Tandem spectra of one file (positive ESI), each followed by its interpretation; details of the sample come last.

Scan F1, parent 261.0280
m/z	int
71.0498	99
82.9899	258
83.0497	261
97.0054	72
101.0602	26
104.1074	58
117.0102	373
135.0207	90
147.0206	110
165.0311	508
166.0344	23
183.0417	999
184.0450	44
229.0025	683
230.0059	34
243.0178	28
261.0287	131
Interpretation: Probably not a sample metabolite as such: calcium adduct ion, CaC8H13O7+. Elutes at 97 s.

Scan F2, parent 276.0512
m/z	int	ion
59.0610	68
73.0402	63
83.0497	85	C5H7O+
88.1128	126	C5H14N+
95.0858	29
113.0000	97
117.0103	64
118.0866	119	C5H12NO2+
124.0371	186	C4H7NNaO2+
126.1279	37
130.0651	26
138.0527	26
146.0600	34
158.0602	157
160.0757	100
165.0308	60
166.0477	140	C6H9NNaO3+
167.0554	764	C5H11O6+
171.0553	69
173.0712	68
174.0547	100
186.0549	95
188.0710	373
195.0416	53
199.0505	104
200.0858	64
201.0664	28
202.0500	68
203.0816	123
205.0974	37
213.0523	145
216.0654	87
231.0763	95
235.0354	71
259.0135	94
276.0514	999	C8H15NNaO6S+ (precursor)
Interpretation: Ion formula probably C8H15NNaO6S+. Another ion of the same compound would help confirm this. Elutes at 102 s.

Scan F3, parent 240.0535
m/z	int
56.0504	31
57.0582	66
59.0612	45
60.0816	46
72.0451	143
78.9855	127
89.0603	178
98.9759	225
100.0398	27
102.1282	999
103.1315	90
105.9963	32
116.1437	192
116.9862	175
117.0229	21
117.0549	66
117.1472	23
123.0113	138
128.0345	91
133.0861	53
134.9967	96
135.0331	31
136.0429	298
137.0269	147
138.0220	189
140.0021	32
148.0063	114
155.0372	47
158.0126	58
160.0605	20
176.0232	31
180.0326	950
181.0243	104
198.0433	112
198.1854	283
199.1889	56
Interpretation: Neutral losses: C2H2O to 198.0433, C2H4O2 to 180.0326. Low-mass fragments fit 117.0549 C5H9O3+, 89.0603 C4H9O2+, 72.0451 C3H6NO+. Often a marker: 89.0603 (polyethylene glycol unit); isomers are possible. Elutes at 102 s.

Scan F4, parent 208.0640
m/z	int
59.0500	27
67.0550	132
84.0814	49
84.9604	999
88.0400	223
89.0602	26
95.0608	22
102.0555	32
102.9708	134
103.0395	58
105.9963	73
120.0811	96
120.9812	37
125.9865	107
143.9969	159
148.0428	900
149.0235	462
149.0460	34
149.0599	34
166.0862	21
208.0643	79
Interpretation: Likely formula C7H13NO4S ([M+H]+, ion C7H14NO4S+). Much of the strong signal is not assigned to this ion. Elutes at 104 s.

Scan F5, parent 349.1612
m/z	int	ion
59.0612	424	C2H7N2+
81.0705	41	C6H9+
82.0420	33
83.0498	106	C5H7O+
88.1127	999	C5H14N+
89.1160	118
95.0861	27
97.0652	30
99.0446	87	C5H7O2+
101.0237	55	C4H5O3+
102.1282	39
107.0861	69	C8H11+
109.0652	44	C7H9O+
110.0368	57
111.0444	113	C6H7O2+
113.0601	41	C6H9O2+
121.1014	214	C9H13+
123.1172	68	C9H15+
125.0602	30
127.0392	230	C6H7O3+
128.0472	234
129.0543	36
149.0962	132	C10H13O+
166.0993	54
167.1067	261	C10H15O2+
183.0416	54	C7H7N2O4+
183.1018	46	C10H15O3+
201.0523	49	C7H9N2O5+
214.1073	399	C10H16NO4+
215.1107	36
231.1131	112	C13H15N2O2+
232.1169	29
265.0245	26
332.1338	52	C14H22NO8+
349.1597	46	C14H25N2O8+ (precursor)
Interpretation: Ion formula probably C14H25N2O8+. A better scan would help confirm this. Elutes at 106 s.
Candidates for C14H24N2O8 [M+H]+, with the chance of each: 0.25 O=C(O)CCN(CCC(=O)O)CCN(CCC(=O)O)CCC(=O)O; 0.07 COC(=O)CN(CCN(CC(=O)OC)CC(=O)OC)CC(=O)OC; 0.68 something else

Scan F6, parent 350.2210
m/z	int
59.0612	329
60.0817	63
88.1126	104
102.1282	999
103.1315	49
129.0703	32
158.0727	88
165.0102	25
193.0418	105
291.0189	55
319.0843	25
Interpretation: Low-mass fragments fit 102.1282 C6H16N+, 88.1126 C5H14N+, 60.0817 C3H10N+, 59.0612 C2H7N2+. Ranked ion formulas (unconfirmed): C22H28N3O+ 0.32. Elutes at 112 s.

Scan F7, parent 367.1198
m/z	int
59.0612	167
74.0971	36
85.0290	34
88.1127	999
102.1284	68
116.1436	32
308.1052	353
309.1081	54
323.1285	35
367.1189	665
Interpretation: Low-mass fragments fit 102.1284 C6H16N+, 88.1127 C5H14N+, 59.0612 C2H7N2+. Elutes at 114 s.

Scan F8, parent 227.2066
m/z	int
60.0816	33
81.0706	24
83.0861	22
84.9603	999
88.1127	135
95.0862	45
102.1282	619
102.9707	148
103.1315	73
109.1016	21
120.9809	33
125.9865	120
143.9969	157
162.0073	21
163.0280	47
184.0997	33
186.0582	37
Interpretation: No annotation. Elutes at 116 s.

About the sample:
Organism: Homo sapiens
Instrument: Q-Exactive
Study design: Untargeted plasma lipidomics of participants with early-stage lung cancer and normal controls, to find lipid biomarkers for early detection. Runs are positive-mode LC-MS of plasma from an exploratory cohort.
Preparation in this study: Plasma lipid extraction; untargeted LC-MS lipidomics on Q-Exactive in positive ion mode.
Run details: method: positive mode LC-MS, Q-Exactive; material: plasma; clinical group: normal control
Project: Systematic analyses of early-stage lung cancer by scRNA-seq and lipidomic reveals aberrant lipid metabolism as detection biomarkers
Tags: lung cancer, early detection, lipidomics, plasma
